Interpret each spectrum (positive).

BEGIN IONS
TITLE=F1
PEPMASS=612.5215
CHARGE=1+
81.070 30 C6H9+
83.086 18 C6H11+
93.070 22 C7H9+
95.086 33 C7H11+
109.101 40 C8H13+
121.101 23 C9H13+
135.117 21 C10H15+
173.117 32 C9H17O3+
277.216 100 C18H29O2+
295.226 53 C18H31O3+
END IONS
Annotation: Likely formula C36H66O6 ([M+NH4]+, ion C36H70NO6+). Confidence 0.88. tR 7.6 min.

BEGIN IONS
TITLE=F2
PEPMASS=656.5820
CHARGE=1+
81.070 22 C6H9+
83.086 7 C6H11+
85.101 8 C6H13+
95.086 30 C7H11+
109.101 17 C8H13+
123.117 7 C9H15+
263.237 7 C18H31O+
337.273 18 C21H37O3+
341.305 51 C21H41O3+
603.535 100 C39H71O4+ (loss of 2 H2O + NH3)
END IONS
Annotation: Tentative composition C39H78NO6+. This spectrum alone may not be enough to confirm it. Confidence 0.72. tR 8.5 min.

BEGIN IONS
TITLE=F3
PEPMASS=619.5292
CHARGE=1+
81.070 76 C6H9+
83.086 34 C6H11+
95.086 88 C7H11+
97.101 34 C7H13+
109.101 49 C8H13+
121.101 37 C9H13+
123.117 30 C9H15+
527.484 38 C36H63O2+ (loss of C3H8O3)
601.519 100 C39H69O4+ (loss of H2O)
619.528 61 C39H71O5+ (precursor)
END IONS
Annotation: Tentative composition C39H71O5+. Confidence 0.82. tR 8.1 min.

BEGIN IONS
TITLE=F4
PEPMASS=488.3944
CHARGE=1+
81.070 2
95.086 3
109.101 12 C8H13+
119.085 2
127.112 36 C8H15O+
299.223 2
327.253 100 C19H35O4+ (loss of C8H19NO2)
443.334 5
END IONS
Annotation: Tentative composition C27H54NO6+. tR 7.6 min.

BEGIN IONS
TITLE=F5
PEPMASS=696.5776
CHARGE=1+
81.070 16 C6H9+
95.086 20 C7H11+
109.101 13 C8H13+
121.101 12 C9H13+
153.127 12 C10H17O+
183.138 19 C11H19O2+
279.232 21 C18H31O2+
337.274 44 C21H37O3+
353.269 53 C21H37O4+
615.499 100 C39H67O5+ (loss of C2H11NO2)
END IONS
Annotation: Likely formula C41H74O7 ([M+NH4]+, ion C41H78NO7+). Confidence 0.73. tR 7.4 min.

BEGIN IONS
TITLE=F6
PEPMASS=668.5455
81.070 38 C6H9+
95.086 39 C7H11+
109.101 25 C8H13+
135.117 19 C10H15+
153.127 19 C10H17O+
183.138 36 C11H19O2+
279.232 24 C18H31O2+
337.274 48 C21H37O3+
353.269 47 C21H37O4+
615.499 100 C39H67O5+ (loss of 2 H2O + NH3)
END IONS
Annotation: Tentative composition C39H74NO7+. tR 7.4 min.

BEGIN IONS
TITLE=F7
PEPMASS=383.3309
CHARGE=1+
81.070 15 C6H9+
95.086 12 C7H11+
107.086 5 C8H11+
109.101 7 C8H13+
135.117 9 C10H15+
161.096 8 C11H13O+
163.148 8 C12H19+
175.112 7 C12H15O+
247.242 17 C18H31+ (loss of C9H12O)
383.331 100 C27H43O+ (precursor)
END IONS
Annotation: Tentatively CC(C)CCCC(C)C1CCC2C3=CC=C4CC(=O)CCC4(C)C3CCC21C (C27H42O, [M+H]+). Likely class: Steroids and steroid derivatives. Confidence 0.64. tR 7.9 min.
Structure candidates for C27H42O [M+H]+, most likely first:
- CC(C)CCCC(C)C1CCC2C3=CC=C4CC(=O)CCC4(C)C3CCC21C 64%
- 3,5-cholestadien-7-one, CC(C)CCCC(C)C1CCC2C3C(=O)C=C4C=CCCC4(C)C3CCC12C 10%
- other 26%

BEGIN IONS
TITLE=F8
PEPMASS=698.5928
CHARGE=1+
81.070 24 C6H9+
95.086 31 C7H11+
107.086 6 C8H11+
109.101 26 C8H13+
263.238 9 C18H31O+
285.242 6 C17H33O3+
355.285 100 C21H39O4+
383.317 18 C26H41NO+•
407.317 27
547.474 35
END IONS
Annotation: Tentative composition C41H80NO7+. Confidence 0.74. tR 8.3 min.

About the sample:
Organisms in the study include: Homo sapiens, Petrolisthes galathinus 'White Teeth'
MS platform: Q Exactive
Sample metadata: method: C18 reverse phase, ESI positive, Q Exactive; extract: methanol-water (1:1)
Title: phase2 1000 teeth
Accession: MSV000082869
